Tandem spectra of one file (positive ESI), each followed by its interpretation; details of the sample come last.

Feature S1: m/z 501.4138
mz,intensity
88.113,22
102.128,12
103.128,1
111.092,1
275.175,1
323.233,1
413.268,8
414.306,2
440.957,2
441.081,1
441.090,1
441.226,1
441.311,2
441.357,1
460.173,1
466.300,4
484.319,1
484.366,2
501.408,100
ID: By mass alone: 111.092 C6H11N2+, 102.128 C6H16N+. Eluted at 832 s.

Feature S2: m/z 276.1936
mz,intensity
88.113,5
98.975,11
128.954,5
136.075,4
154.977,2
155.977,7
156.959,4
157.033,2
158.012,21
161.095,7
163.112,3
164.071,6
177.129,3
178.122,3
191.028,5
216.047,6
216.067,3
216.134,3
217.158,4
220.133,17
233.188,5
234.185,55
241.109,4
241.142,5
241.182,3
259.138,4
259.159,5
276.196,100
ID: By mass alone: 88.113 C5H14N+. Eluted at 841 s.

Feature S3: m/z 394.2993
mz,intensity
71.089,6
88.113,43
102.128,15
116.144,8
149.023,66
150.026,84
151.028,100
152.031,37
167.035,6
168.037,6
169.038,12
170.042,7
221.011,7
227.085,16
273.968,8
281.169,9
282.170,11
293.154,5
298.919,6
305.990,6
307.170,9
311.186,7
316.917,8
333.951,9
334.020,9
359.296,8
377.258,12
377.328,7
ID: By mass alone: 116.144 C7H18N+, 102.128 C6H16N+. Eluted at 985 s.

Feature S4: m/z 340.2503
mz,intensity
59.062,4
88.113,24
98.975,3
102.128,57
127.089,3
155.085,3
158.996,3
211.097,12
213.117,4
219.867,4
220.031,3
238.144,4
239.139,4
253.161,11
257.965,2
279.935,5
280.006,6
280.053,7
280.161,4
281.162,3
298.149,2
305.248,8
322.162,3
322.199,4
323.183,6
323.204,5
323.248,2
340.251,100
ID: By mass alone: 102.128 C6H16N+, 88.113 C5H14N+. Candidate ion formulas, none certain: C19H34NO4+, score 0.10. Eluted at 1047 s.

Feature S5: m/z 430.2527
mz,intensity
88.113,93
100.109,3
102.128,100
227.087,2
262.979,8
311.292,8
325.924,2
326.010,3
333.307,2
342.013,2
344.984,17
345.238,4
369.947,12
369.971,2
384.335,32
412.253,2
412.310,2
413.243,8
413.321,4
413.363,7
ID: By mass alone: 102.128 C6H16N+, 88.113 C5H14N+. Eluted at 1056 s.

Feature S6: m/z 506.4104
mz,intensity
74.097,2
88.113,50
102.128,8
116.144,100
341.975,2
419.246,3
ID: By mass alone: 116.144 C7H18N+, 102.128 C6H16N+, 88.113 C5H14N+. Candidate ion formulas, none certain: C33H52N3O+, score 0.66. Top candidate: [M+H]+ of C33H51N3O. Eluted at 1062 s.

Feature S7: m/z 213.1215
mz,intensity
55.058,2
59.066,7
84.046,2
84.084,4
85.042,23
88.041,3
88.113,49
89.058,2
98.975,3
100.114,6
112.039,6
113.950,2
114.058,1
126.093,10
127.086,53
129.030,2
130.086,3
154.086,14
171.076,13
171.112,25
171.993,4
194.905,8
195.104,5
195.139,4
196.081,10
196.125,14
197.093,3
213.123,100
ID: Precursor loses C2H2O to 171.112. By mass alone: 171.076 C7H11N2O3+, 112.039 C5H6NO2+, 88.113 C5H14N+. Eluted at 1185 s.

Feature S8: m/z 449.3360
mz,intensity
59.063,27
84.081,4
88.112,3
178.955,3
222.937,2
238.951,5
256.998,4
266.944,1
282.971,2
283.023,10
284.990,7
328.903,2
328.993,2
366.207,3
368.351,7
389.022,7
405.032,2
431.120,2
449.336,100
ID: By mass alone: 88.112 C5H14N+, 84.081 C5H10N+. Eluted at 1192 s.

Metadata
Sample: run type: pooled QC
Project: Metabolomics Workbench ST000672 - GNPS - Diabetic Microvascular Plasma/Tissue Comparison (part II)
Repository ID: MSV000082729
